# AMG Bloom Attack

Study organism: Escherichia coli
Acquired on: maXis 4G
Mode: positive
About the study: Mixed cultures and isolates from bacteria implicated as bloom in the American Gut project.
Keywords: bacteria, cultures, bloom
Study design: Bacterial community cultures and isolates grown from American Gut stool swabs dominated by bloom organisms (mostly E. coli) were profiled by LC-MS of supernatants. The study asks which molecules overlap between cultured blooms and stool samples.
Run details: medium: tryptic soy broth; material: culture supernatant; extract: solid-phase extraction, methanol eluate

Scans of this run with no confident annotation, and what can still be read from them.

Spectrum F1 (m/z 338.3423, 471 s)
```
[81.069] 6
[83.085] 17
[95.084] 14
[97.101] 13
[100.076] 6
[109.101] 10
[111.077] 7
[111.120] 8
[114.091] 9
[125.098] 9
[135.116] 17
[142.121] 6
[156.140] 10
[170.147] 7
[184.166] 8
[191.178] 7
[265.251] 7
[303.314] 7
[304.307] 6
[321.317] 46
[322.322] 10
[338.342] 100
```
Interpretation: Tentatively the lipid FA 22:1 amide (C22H43NO, [M+H]+).
Peak assignments: 338.342: C22H44NO+ precursor; 321.317: C22H41O+ (NH3 lost); 265.251: C18H33O+ (C4H11N lost); 135.116: C10H15+; 114.091: C6H12NO+; 109.101: C8H13+; 100.076: C5H10NO+; 97.101: C7H13+; 95.084: C7H11+; 83.085: C6H11+; 81.069: C6H9+

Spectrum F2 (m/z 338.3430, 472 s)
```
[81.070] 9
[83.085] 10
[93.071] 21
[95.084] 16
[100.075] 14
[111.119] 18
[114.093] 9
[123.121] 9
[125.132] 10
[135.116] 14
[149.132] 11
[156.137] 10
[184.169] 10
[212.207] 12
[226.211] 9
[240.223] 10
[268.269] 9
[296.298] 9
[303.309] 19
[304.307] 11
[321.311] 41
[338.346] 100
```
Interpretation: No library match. No confident formula. Neutral losses: C3H6 to 296.298. Small ions: 125.132 C9H17+, 93.071 C7H9+, 83.085 C6H11+.

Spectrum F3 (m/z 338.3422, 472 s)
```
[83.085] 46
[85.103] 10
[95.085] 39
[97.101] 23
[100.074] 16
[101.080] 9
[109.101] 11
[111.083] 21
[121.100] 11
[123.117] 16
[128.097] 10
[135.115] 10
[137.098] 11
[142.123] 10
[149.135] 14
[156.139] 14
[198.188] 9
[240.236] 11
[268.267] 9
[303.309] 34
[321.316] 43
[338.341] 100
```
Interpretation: Probably FA 22:1 amide, C22H43NO, as [M+H]+.
Peak assignments: 338.341: C22H44NO+ precursor; 321.316: C22H41O+ (NH3 lost); 156.139: C9H18NO+; 142.123: C8H16NO+; 135.115: C10H15+; 123.117: C9H15+; 121.100: C9H13+; 109.101: C8H13+; 97.101: C7H13+; 95.085: C7H11+; 85.103: C6H13+; 83.085: C6H11+

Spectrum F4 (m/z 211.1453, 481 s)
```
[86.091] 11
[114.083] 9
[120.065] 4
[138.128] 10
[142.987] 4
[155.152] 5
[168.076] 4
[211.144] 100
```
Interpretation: Composition C11H19N2O2+; not identified further. A better scan would help confirm this.

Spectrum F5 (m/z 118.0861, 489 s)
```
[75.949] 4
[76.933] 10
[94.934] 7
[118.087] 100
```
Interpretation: Best ion formula, uncertain: C5H12NO2+.

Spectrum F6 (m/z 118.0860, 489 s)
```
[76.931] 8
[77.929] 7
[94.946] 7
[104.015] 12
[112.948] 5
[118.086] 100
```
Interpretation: Best ion formula, uncertain: C5H12NO2+. A better scan would help confirm this.

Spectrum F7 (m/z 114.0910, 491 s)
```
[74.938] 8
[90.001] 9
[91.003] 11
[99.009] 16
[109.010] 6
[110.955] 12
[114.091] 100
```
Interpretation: Best ion formula, uncertain: C6H12NO+.

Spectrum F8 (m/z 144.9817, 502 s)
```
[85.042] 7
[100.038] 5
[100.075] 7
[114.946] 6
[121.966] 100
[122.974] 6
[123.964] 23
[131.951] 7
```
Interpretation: Best ion formula, uncertain: C2H7ClO3P+. Much of the strong signal is not assigned to this ion.
